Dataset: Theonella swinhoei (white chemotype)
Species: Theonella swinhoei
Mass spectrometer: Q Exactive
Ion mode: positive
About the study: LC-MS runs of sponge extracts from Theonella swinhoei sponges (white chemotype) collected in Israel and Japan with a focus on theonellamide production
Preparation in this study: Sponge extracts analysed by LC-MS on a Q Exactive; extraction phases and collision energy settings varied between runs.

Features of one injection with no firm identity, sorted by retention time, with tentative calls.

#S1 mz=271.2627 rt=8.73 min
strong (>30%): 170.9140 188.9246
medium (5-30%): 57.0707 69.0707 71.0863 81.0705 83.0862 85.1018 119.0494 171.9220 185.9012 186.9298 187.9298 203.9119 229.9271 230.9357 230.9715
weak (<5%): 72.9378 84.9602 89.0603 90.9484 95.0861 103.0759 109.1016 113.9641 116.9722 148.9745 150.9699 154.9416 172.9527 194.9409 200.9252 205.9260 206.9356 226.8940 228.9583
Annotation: By mass alone: 85.1018 C6H13+, 83.0862 C6H11+, 71.0863 C5H11+, 69.0707 C5H9+. No confident formula. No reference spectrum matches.

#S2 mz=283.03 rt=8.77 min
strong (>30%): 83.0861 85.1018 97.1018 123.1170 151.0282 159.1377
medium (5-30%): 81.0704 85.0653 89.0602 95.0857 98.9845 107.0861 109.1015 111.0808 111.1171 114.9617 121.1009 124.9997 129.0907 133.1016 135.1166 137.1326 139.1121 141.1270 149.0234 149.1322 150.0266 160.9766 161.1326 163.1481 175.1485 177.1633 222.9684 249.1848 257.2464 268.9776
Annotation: By mass alone: 81.0704 C6H9+. No confident formula. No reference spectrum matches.

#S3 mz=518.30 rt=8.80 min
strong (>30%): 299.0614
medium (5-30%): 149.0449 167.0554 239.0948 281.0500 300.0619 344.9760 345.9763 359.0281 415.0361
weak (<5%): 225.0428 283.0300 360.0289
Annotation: Reads as siloxane background ion.

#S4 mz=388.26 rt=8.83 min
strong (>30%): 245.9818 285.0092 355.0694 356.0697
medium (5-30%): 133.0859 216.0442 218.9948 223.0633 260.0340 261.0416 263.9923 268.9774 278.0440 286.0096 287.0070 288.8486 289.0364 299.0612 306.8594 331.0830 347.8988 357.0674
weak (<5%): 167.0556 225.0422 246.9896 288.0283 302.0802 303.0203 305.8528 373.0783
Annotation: Reads as siloxane background ion.

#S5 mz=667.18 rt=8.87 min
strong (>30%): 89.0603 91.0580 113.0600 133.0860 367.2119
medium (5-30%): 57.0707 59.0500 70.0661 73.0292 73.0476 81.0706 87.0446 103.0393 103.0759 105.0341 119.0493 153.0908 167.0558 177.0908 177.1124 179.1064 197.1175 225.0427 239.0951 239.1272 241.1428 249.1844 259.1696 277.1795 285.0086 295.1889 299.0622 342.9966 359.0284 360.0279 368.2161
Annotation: Reads as siloxane background ion. A better scan would help confirm this.

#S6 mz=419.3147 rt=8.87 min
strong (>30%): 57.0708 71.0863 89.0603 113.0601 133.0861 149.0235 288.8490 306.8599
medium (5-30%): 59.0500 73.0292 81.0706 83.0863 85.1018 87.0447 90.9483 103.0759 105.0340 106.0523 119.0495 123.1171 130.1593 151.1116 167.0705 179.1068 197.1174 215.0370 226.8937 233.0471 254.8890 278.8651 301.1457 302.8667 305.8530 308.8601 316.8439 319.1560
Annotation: By mass alone: 133.0861 C6H13O3+, 130.1593 C8H20N+, 123.1171 C9H15+, 113.0601 C6H9O2+, 103.0759 C5H11O2+, 89.0603 C4H9O2+, 87.0447 C4H7O2+, 85.1018 C6H13+, 83.0863 C6H11+, 81.0706 C6H9+, 73.0292 C3H5O2+, 71.0863 C5H11+, 59.0500 C3H7O+. Often a marker: 133.0861 (polyethylene glycol unit), 89.0603 (polyethylene glycol unit); isomers are possible. No confident formula. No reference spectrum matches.

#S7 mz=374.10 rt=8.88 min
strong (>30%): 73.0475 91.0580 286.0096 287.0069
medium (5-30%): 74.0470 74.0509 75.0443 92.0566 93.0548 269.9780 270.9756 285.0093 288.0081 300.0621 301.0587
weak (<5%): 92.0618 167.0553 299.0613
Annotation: Reads as metal adduct ion.

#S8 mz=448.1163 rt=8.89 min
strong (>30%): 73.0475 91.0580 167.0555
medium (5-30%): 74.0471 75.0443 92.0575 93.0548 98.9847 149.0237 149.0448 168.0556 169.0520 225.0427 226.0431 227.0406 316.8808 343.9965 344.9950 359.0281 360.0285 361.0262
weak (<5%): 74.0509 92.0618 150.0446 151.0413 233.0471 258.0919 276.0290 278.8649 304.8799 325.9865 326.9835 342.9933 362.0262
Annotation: By mass alone: 93.0548 C3H9O3+, 75.0443 C3H7O2+. No confident formula. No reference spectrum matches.

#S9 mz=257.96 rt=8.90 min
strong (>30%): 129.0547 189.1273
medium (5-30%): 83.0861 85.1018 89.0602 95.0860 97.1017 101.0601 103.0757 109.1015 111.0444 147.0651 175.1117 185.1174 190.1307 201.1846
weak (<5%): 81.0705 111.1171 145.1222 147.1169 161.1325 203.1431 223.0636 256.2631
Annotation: No confident formula. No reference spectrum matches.

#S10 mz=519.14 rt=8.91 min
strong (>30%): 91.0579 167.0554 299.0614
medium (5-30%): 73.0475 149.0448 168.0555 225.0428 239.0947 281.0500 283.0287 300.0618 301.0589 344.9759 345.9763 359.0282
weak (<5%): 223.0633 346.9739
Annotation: Reads as siloxane background ion.

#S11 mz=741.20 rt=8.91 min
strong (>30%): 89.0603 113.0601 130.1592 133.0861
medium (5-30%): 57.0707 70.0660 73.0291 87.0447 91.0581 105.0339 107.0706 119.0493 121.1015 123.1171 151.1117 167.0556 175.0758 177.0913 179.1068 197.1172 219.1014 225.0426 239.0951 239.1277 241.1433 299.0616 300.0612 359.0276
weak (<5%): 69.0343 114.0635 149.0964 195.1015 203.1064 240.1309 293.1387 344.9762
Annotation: By mass alone: 133.0861 C6H13O3+, 130.1592 C8H20N+, 123.1171 C9H15+, 121.1015 C9H13+, 113.0601 C6H9O2+, 107.0706 C4H11O3+, 89.0603 C4H9O2+, 87.0447 C4H7O2+, 73.0291 C3H5O2+, 70.0660 C4H8N+. Often a marker: 133.0861 (polyethylene glycol unit), 89.0603 (polyethylene glycol unit); isomers are possible. No confident formula. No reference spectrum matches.

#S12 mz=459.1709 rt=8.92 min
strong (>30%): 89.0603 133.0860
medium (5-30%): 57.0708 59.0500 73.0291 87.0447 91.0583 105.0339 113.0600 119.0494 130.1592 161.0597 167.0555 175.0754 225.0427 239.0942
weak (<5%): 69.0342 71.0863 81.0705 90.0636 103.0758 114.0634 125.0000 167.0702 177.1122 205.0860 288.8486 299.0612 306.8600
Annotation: Reads as siloxane background ion. A better scan would help confirm this.

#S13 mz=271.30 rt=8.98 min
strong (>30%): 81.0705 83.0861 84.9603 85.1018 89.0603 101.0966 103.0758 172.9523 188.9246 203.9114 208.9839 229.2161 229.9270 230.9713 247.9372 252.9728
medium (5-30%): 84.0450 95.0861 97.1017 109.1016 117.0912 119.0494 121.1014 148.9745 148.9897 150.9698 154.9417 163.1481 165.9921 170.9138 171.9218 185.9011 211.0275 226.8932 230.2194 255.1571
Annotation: By mass alone: 101.0966 C6H13O+, 85.1018 C6H13+. No confident formula. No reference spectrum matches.

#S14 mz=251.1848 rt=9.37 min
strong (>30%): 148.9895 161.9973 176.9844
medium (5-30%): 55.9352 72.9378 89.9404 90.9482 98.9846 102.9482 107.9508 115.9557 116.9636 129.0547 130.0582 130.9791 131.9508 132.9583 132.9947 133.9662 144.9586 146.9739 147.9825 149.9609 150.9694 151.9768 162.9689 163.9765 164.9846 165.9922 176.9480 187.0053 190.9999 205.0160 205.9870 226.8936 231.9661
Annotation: No confident formula. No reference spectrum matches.

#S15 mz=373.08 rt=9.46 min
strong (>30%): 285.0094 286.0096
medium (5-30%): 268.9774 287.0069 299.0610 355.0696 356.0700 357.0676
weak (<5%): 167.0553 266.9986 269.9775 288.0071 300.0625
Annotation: Reads as siloxane background ion.

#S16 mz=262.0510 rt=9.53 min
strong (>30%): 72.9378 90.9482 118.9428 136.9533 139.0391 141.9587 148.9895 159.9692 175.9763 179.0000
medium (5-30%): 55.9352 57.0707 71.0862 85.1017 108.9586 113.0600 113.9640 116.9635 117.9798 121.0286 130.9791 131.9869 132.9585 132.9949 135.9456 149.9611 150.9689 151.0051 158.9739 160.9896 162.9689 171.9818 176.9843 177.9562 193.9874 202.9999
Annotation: Reads as inorganic or metal-containing ion.
